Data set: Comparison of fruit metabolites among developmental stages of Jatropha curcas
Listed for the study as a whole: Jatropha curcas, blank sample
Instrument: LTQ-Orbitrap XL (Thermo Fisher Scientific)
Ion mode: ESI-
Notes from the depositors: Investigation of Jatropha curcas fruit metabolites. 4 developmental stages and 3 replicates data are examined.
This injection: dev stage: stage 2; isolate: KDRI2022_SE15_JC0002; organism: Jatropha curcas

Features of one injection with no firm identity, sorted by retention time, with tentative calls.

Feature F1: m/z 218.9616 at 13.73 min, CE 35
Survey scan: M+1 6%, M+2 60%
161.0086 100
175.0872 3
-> Tentative composition C8H5Cl2O3-. This scan alone may not settle the call. Some main peaks are unassigned, so the spectrum may be mixed.

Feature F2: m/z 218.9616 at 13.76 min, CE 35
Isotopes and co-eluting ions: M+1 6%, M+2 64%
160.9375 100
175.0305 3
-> Tentative composition C8H5Cl2O3-. Some main peaks are unassigned, so the spectrum may be mixed.

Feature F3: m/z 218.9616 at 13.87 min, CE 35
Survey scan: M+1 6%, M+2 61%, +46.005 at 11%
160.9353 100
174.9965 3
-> Tentative composition C8H5Cl2O3-. This scan alone may not settle the call. Some main peaks are unassigned, so the spectrum may be mixed.

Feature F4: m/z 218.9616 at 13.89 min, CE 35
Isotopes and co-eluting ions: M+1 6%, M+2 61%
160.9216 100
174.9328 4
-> Tentative composition C8H5Cl2O3-. This scan alone may not settle the call. Some main peaks are unassigned, so the spectrum may be mixed.

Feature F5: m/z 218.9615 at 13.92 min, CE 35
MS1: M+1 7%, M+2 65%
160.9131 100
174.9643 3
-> Tentative composition C8H5Cl2O3-. This scan alone may not settle the call. Some main peaks are unassigned, so the spectrum may be mixed.

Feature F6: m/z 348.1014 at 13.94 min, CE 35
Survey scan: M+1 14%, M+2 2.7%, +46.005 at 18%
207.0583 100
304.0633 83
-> Tentatively Ampicillin, CC1(C)SC2C(NC(=O)C(N)c3ccccc3)C(=O)N2C1C(=O)O or a related isomer (C16H19N3O4S, [M-H]-). This scan alone may not settle the call. Estimated probability 0.56.
Candidates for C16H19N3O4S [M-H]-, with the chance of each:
Ampicillin, CC1(C)SC2C(NC(=O)C(N)c3ccccc3)C(=O)N2C1C(=O)O (0.56)
CC1(C)SC2CN(NC(=O)Cc3ccccc3)C(=O)N2C1C(=O)O (0.06)
Penicillin T, CC1(C)SC2C(NC(=O)Cc3ccc(N)cc3)C(=O)N2C1C(=O)O (0.06)
cephradine, CC1=C(C(=O)O)N2C(=O)C(NC(=O)C(N)C3=CCC=CC3)C2SC1 (0.04)
not listed (0.28)
Peak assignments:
m/z 304.0633 C15H14NO4S- (CH4N2 lost)

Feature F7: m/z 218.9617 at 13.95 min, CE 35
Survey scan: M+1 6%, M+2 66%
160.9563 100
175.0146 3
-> The ion is C8H5Cl2O3-. Likely class: Benzene and substituted derivatives. Estimated probability 0.98.
Peak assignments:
m/z 160.9563 C6H3Cl2O- (C2H2O2 lost)

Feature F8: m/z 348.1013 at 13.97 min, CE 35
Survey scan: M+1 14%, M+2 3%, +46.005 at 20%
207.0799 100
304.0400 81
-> Tentative composition C16H18N3O4S-. This scan alone may not settle the call.
